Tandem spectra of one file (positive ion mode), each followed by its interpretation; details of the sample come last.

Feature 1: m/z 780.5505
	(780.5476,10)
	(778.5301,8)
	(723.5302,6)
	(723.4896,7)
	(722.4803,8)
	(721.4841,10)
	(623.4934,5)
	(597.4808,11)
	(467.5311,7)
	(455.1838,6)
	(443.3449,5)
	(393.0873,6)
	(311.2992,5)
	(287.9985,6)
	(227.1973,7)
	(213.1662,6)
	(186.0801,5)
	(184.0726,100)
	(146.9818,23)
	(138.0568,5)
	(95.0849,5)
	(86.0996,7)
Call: Likely the lipid PC 36:5 (C44H78NO8P, [M+H]+). Estimated probability 0.86. Elutes at 579 s.
Peaks: 780.5476: C44H79NO8P+ (precursor) | 723.5302: C42H76O7P+ (loss of C2H3NO) | 723.4896: C41H72O8P+ (loss of C3H7N) | 721.4841: C41H70O8P+ (loss of C3H9N) | 455.1838: C22H32O8P+ | 184.0726: C5H15NO4P+ | 95.0849: C7H11+

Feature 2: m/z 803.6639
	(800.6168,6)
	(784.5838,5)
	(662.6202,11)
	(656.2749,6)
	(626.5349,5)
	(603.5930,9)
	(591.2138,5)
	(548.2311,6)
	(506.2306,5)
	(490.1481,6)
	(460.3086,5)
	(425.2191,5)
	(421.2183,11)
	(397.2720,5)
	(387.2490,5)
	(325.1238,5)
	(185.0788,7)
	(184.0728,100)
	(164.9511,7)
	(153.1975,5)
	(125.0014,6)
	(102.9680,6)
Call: Likely the lipid SM 40:1;O3 (C45H91N2O7P, [M+H]+). Estimated probability 0.74. Elutes at 539 s.
Peaks: 662.6202: C39H85NO4P+ | 184.0728: C5H15NO4P+

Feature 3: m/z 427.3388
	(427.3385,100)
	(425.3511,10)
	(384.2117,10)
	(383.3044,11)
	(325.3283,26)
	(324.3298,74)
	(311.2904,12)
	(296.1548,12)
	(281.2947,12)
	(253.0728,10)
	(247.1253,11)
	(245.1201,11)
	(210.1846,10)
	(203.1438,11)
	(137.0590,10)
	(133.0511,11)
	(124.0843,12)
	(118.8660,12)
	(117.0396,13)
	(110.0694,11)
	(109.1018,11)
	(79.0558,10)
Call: Fragments with one fitting formula: 109.1018 C8H13+. Elutes at 547 s.

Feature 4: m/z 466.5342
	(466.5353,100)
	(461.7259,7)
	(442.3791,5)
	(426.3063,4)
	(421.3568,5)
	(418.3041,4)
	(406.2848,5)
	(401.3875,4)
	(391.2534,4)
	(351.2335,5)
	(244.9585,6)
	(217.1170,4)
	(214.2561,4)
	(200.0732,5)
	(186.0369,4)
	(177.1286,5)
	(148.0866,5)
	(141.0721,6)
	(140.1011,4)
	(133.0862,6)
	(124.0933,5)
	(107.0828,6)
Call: Best ion formula, uncertain: C32H68N+. This scan alone may not settle the call. Elutes at 539 s.

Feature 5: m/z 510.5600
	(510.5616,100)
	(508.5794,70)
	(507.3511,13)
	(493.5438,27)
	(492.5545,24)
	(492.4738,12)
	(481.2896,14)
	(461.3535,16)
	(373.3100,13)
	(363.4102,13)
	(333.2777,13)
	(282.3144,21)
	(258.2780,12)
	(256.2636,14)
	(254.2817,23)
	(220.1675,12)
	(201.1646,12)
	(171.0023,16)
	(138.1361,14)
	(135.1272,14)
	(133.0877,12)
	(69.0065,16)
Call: Best ion formula, uncertain: C34H72NO+. This scan alone may not settle the call. Much of the strong signal is not assigned to this ion. Elutes at 581 s.

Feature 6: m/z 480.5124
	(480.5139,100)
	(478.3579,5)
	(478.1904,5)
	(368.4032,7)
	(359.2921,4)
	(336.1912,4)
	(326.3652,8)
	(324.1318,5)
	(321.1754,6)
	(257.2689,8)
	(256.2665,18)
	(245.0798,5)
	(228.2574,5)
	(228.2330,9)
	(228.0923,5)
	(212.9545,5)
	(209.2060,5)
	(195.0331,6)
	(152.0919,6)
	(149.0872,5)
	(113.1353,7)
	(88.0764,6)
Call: Best ion formula, uncertain: C32H66NO+. This scan alone may not settle the call. Elutes at 530 s.

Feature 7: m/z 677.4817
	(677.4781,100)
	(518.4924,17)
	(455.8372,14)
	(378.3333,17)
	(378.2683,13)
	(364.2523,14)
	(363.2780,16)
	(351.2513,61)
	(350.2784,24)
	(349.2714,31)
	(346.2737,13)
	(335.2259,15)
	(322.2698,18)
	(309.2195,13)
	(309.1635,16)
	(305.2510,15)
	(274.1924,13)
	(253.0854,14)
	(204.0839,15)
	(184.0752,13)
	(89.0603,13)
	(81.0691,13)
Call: Fragments with one fitting formula: 89.0603 C4H9O2+. Commonly read as 89.0603 (polyethylene glycol unit), though other structures fit. Elutes at 507 s.

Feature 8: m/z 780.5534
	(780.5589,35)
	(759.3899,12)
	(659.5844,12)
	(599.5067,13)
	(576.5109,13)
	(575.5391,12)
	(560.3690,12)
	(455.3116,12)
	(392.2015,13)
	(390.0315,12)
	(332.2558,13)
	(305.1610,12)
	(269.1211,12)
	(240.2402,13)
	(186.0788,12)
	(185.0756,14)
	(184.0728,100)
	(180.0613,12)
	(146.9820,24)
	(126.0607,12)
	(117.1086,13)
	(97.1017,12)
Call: Best ion formula, uncertain: C44H79NO8P+. Estimated probability 0.78. Elutes at 540 s.
Peaks: 780.5589: C44H79NO8P+ (precursor) | 575.5391: C38H71O3+ | 560.3690: C29H55NO7P+ | 184.0728: C5H15NO4P+ | 97.1017: C7H13+

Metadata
MS platform: maXis
Run type: medium control
Dataset: Bicarbonate and Pseudomonas 3D
